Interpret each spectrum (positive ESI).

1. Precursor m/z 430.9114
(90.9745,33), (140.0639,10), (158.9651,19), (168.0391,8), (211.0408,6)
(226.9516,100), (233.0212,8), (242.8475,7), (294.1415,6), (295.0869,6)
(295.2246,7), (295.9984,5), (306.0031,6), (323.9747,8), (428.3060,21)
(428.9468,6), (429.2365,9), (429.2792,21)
Reads as inorganic or metal-containing ion. A better scan would help confirm this. Eluted at 10.0 min.

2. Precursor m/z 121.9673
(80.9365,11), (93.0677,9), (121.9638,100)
Reads as inorganic or metal-containing ion. A better scan would help confirm this. Eluted at 10.1 min.

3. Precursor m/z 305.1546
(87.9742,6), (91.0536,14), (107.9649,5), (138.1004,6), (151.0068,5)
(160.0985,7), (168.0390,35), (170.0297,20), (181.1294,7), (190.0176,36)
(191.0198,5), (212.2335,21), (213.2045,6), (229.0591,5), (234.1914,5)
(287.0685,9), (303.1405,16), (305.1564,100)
Fragments with one fitting formula: 91.0536 C7H7+. Often a marker: 91.0536 (benzyl or tropylium); isomers are possible. Eluted at 10.2 min.

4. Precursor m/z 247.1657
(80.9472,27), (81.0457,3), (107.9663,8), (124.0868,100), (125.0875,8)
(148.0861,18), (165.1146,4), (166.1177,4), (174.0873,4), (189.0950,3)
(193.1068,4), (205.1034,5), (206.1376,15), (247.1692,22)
Best ion formula, uncertain: C12H19N6+. A better scan would help confirm this. Eluted at 9.4 min.
Fragment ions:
148.0861 = C8H10N3+ loss of C4H9N3
124.0868 = C6H10N3+

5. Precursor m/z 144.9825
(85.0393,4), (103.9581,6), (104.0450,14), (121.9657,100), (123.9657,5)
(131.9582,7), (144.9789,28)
Reads as inorganic or metal-containing ion. Eluted at 9.6 min.

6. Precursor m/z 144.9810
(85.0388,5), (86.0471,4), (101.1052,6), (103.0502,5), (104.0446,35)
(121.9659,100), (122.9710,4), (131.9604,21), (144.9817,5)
Best ion formula, uncertain: C2H7ClO3P+. A better scan would help confirm this. Some main peaks are unassigned, so the spectrum may be mixed. Eluted at 9.7 min.

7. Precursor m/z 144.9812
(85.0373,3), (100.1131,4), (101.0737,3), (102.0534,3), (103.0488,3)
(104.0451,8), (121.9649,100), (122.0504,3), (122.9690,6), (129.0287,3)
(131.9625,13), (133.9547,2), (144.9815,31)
Reads as inorganic or metal-containing ion. Eluted at 9.9 min.

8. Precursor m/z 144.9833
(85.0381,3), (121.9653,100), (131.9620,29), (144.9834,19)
Best ion formula, uncertain: C5H2N2NaS+. A better scan would help confirm this. Some main peaks are unassigned, so the spectrum may be mixed. Eluted at 10.2 min.

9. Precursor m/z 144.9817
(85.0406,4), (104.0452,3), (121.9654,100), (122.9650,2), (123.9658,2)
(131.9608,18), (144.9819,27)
Reads as inorganic or metal-containing ion. Eluted at 10.2 min.

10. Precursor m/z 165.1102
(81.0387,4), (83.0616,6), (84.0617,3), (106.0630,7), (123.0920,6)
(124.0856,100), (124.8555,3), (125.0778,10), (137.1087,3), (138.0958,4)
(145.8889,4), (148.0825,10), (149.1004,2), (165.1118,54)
Best ion formula, uncertain: C6H14N4Na+. This spectrum alone may not be enough to confirm it. Eluted at 9.7 min.

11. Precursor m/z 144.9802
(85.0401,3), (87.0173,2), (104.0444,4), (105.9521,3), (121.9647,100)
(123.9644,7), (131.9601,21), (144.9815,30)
Reads as inorganic or metal-containing ion. Eluted at 10.0 min.

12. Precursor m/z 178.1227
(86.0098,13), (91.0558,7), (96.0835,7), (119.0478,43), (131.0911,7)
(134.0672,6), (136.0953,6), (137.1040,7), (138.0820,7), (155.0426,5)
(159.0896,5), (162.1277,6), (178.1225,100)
The ion is C11H16NO+. Eluted at 9.5 min.

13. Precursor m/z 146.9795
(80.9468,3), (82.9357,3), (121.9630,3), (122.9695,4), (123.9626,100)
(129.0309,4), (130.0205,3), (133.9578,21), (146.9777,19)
Reads as inorganic or metal-containing ion. Eluted at 10.1 min.

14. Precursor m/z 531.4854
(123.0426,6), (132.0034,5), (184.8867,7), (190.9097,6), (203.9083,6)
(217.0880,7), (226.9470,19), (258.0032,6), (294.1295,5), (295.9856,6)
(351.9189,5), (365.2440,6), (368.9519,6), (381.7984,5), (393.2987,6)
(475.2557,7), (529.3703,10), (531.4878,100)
The ion is C32H64N2NaO2+. Another ion of the same compound would help confirm this. Eluted at 9.7 min.

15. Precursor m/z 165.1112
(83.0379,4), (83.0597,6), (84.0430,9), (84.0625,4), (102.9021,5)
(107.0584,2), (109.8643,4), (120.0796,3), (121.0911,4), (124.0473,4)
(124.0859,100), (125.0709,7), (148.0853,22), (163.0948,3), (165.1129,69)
Ranked ion formulas (unconfirmed): C6H14N4Na+, score 0.20. Neutral losses: NH3 to 148.0853. Fragments with one fitting formula: 124.0859 C6H10N3+, 83.0597 C4H7N2+. Eluted at 9.5 min.

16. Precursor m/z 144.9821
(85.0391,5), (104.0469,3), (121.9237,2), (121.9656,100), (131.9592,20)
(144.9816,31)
Reads as inorganic or metal-containing ion. Eluted at 10.2 min.

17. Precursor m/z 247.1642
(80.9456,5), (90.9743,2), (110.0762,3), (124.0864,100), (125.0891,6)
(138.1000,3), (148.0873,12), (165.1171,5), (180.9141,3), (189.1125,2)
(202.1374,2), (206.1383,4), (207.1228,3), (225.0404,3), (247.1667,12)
Best ion formula, uncertain: C11H23N2O4+. A better scan would help confirm this. Some main peaks are unassigned, so the spectrum may be mixed. Eluted at 9.8 min.

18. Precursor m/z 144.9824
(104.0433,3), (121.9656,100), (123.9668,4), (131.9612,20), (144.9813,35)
Reads as inorganic or metal-containing ion. Eluted at 10.1 min.

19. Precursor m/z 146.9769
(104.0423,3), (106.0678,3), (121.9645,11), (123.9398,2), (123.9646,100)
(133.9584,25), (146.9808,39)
Reads as inorganic or metal-containing ion. Eluted at 10.2 min.

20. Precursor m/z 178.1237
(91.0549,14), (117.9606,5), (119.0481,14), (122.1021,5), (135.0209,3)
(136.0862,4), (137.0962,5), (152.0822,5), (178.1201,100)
Fragments with one fitting formula: 137.0962 C9H13O+, 91.0549 C7H7+. Often a marker: 91.0549 (benzyl or tropylium); isomers are possible. Eluted at 9.5 min.

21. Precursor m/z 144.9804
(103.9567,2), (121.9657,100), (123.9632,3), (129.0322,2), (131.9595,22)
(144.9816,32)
Reads as inorganic or metal-containing ion. Eluted at 10.0 min.

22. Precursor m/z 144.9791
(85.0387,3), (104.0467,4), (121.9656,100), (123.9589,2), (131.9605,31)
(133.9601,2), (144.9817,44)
Reads as inorganic or metal-containing ion. Eluted at 10.1 min.

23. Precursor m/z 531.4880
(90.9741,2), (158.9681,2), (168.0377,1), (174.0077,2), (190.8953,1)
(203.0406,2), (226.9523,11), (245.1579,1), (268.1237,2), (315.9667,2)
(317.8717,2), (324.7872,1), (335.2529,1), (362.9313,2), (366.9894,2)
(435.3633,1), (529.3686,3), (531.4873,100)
Best ion formula, uncertain: C32H64N2NaO2+. Another ion of the same compound would help confirm this. Eluted at 9.7 min.

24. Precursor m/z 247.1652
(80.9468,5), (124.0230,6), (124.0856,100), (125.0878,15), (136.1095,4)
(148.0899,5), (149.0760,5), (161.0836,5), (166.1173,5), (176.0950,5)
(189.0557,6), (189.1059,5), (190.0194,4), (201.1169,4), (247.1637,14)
The ion is C12H19N6+. A better scan would help confirm this. Eluted at 9.6 min.

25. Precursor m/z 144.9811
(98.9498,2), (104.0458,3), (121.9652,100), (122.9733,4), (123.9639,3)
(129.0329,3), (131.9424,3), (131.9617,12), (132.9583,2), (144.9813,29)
Reads as inorganic or metal-containing ion. Eluted at 10.2 min.

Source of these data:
Acquired on: maXis
Study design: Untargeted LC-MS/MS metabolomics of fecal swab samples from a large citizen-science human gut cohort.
Run type: blank
Dataset: AmericanGut3K dataset
